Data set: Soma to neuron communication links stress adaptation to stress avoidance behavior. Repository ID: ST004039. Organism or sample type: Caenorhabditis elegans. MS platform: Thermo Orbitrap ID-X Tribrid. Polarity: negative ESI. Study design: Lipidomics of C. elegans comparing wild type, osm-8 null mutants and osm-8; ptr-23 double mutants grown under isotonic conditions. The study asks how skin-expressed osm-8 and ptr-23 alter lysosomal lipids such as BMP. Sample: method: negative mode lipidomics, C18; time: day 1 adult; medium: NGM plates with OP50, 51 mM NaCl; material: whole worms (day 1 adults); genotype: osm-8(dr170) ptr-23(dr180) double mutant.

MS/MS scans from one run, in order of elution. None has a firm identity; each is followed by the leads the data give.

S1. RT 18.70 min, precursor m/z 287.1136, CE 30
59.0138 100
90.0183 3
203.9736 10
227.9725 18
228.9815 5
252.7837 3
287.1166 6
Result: Tentative composition C13H19O7-. The spectrum may be mixed.
Peaks: 59.0138 = C2H3O2-; 287.1166 = C13H19O7- precursor

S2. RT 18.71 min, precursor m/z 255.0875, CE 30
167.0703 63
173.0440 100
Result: Tentative composition C12H15O6-. A better scan would help confirm this. The spectrum may be mixed.

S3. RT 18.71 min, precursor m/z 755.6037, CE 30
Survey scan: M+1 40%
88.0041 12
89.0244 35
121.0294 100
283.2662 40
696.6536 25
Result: Tentative composition C44H83O9-. A better scan would help confirm this.
Peaks: 89.0244 = C3H5O3-; 121.0294 = C7H5O2-

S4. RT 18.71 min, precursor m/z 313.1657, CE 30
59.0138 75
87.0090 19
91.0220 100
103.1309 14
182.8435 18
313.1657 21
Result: Tentative composition C16H25O6-. A better scan would help confirm this. The spectrum may be mixed.

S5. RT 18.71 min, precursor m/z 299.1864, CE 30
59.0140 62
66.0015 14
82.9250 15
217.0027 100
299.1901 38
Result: Tentative composition C16H27O5-. A better scan would help confirm this. The spectrum may be mixed.

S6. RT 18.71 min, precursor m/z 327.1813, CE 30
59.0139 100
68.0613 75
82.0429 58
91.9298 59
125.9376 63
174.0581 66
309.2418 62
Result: Composition C17H27O6-; not identified further. A better scan would help confirm this. The spectrum may be mixed.

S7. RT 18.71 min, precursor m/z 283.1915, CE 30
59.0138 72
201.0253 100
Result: Tentative composition C16H27O4-. The spectrum may be mixed.

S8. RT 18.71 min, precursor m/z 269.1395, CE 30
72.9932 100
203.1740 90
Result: Tentative composition C14H21O5-. A better scan would help confirm this. The spectrum may be mixed.
Peaks: 72.9932 = C2HO3- (loss of C12H20O2)

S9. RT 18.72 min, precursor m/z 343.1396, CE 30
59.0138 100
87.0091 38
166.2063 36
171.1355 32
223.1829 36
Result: Tentative composition C16H23O8-. The spectrum may be mixed.
Peaks: 59.0138 = C2H3O2-; 87.0091 = C3H3O3-

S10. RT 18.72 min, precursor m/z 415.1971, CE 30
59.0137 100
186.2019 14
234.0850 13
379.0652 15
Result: Composition C20H31O9-; not identified further. A better scan would help confirm this. The spectrum may be mixed.
Peaks: 59.0137 = C2H3O2-

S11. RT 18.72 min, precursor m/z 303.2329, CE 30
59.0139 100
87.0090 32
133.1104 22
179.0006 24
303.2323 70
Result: Ion C20H31O2-, likely [M-H]- of C20H32O2; structure open. A better scan would help confirm this. The spectrum may be mixed.
Peaks: 59.0139 = C2H3O2-; 303.2323 = C20H31O2- precursor

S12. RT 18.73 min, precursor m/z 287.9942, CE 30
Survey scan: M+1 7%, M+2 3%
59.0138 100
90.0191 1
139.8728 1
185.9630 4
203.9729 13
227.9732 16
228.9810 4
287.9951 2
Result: Neutral losses: C2H4O2 to 227.9732. Formula candidates: C8H8N3O5P2- (score 0.69, explains 91%); C6H11NO8PS- (score 0.29, explains 91%). The first would be C8H9N3O5P2 as [M-H]-. Assuming C8H8N3O5P2-: fragments: 227.9732 C6H4N3O3P2-, 203.9729 C4H4N3O3P2-, 59.0138 C2H3O2-. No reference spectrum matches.

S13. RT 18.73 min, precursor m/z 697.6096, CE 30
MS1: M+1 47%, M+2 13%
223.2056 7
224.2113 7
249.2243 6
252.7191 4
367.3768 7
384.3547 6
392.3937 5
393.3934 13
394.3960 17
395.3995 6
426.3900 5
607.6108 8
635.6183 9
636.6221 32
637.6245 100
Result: Reads as inorganic or metal-containing ion.

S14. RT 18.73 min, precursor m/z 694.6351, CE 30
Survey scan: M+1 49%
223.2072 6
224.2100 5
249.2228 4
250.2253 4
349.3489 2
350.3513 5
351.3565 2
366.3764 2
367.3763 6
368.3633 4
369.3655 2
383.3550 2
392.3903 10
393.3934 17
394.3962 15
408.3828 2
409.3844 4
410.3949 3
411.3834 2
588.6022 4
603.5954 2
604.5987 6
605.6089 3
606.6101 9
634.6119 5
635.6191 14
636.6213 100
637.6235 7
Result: Tentative composition C43H84NO5-. Much of the strong signal is not assigned to this ion.

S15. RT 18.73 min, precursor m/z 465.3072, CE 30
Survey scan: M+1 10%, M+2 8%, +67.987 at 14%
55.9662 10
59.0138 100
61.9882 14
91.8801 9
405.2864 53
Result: Neutral losses: C2H4O2 to 405.2864. Formula candidates: C24H41N4O5- (score 0.58, explains 77%). Assuming C24H41N4O5-: main product ions: 405.2864 C22H37N4O3-, 59.0138 C2H3O2-. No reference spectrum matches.

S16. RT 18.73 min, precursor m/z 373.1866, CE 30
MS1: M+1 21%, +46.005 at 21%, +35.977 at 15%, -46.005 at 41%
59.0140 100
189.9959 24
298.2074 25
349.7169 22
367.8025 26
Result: Tentative composition C18H29O8-. A better scan would help confirm this.
Peaks: 59.0140 = C2H3O2-

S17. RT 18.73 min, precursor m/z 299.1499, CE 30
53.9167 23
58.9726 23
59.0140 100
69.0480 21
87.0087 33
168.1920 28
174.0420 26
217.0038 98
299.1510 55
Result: Tentative composition C15H23O6-. Another ion of the same compound would help confirm this. The spectrum may be mixed.

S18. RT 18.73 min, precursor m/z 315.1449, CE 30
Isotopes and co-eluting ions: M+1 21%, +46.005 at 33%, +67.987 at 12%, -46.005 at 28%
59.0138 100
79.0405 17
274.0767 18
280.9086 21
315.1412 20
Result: Tentative composition C15H23O7-. A better scan would help confirm this.
Peaks: 59.0138 = C2H3O2-; 79.0405 = C2H7O3-; 315.1412 = C15H23O7- precursor

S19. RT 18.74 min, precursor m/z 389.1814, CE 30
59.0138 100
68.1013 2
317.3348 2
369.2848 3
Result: Tentative composition C18H29O9-. The spectrum may be mixed.
Peaks: 59.0138 = C2H3O2-
